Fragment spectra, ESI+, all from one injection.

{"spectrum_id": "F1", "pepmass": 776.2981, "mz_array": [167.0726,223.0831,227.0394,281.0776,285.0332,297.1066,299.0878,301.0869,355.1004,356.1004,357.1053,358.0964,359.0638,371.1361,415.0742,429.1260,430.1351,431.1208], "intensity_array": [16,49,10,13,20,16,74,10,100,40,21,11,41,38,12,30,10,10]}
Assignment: Likely siloxane background ion. This scan alone may not settle the call. It comes off at 802 s.

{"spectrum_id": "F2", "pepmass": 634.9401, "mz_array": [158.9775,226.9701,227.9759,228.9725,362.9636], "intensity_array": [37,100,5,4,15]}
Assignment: Likely inorganic or metal-containing ion. It comes off at 846 s.

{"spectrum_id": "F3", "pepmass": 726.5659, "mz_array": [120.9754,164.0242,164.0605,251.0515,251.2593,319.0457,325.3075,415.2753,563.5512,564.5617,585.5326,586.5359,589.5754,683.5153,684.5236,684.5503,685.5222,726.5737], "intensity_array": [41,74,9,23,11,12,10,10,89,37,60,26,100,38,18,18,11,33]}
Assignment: Losses from the precursor: C2H2O to 684.5503, C3H6 to 684.5236. Formula candidates: C45H76NO6+ (92% of fragment height). It comes off at 1227 s.

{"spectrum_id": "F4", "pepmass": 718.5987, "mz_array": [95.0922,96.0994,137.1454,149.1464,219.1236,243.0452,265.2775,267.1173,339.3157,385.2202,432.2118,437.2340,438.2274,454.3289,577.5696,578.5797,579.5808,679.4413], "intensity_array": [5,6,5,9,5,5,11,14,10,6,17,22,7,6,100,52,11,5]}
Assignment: Formula candidates: C44H80NO6+ (62% of fragment height). It comes off at 635 s.

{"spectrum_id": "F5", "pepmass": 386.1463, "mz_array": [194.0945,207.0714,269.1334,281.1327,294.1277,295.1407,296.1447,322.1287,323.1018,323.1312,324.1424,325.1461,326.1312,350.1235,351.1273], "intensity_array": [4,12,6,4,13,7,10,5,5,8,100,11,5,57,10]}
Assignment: Losses from the precursor: 2 H2O to 350.1235. It comes off at 617 s.

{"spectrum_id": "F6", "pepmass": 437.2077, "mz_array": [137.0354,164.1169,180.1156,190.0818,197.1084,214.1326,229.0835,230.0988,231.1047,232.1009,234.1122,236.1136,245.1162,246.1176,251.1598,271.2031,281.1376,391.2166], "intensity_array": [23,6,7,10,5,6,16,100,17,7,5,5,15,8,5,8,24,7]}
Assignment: Formula candidates: C25H29N2O5+ (100% of fragment height). It comes off at 586 s.

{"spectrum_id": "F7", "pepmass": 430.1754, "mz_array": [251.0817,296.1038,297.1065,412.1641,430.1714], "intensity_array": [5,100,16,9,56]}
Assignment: No annotation. It comes off at 574 s.

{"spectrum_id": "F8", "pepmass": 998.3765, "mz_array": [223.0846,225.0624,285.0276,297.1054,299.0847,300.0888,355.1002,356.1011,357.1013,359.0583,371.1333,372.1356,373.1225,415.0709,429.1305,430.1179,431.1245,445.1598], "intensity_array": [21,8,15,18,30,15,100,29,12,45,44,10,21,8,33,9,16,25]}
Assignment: Likely siloxane background ion. This scan alone may not settle the call. It comes off at 813 s.

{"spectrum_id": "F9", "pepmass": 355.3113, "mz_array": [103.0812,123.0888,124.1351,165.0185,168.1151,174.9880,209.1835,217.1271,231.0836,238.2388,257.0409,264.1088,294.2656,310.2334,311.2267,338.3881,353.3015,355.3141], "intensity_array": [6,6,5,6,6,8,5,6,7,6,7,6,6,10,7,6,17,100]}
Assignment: No confident match or formula. It comes off at 728 s.

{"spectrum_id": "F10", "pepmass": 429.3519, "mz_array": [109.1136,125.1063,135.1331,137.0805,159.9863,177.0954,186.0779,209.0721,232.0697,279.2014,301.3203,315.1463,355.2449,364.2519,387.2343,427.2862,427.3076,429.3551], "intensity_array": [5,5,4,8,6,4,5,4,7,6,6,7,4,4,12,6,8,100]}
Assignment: Unassigned. It comes off at 710 s.

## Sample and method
Organism listed for the study: Colostethus panamansis
Acquired on: maXis
This injection: setting: dorsal skin; extract: ethyl acetate; medium: R2A broth
Title: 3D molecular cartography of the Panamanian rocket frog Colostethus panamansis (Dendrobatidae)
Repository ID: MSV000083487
